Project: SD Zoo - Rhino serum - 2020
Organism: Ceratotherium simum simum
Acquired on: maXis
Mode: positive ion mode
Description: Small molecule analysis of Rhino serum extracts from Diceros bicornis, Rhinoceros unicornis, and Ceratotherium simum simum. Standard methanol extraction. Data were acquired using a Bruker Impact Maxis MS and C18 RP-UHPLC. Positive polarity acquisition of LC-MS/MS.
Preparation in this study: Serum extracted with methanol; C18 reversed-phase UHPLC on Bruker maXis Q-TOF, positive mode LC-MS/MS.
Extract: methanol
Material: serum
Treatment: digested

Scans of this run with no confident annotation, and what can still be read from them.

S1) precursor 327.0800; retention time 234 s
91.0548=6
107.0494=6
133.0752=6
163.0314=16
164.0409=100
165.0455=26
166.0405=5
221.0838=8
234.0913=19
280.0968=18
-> Possibly a dimer of the ion at 164.0409. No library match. Ranked ion formulas (unconfirmed): C17H15N2O3S+ 0.49. By mass alone: 133.0752 C8H9N2+, 107.0494 C7H7O+, 91.0548 C7H7+.

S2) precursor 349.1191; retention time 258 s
165.0485=21
189.0477=12
243.0910=19 C17H11N2+
244.0995=73 C17H12N2+•
245.1033=13
257.1086=69
259.1246=16
290.1060=33 C18H14N2O2+•
303.1113=100 C19H15N2O2+ (CH2O2 lost)
304.1156=19
-> Ion formula probably C20H17N2O4+. Confidence 0.83.

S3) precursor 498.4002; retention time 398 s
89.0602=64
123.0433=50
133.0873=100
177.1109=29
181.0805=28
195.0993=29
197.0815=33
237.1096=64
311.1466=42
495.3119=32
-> Ion formula probably C25H56NO8+. The call may need more than this one scan.

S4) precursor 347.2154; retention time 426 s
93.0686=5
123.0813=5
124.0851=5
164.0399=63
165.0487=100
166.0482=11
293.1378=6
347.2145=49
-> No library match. Ranked ion formulas (unconfirmed): C20H31N2OS+ 0.17.
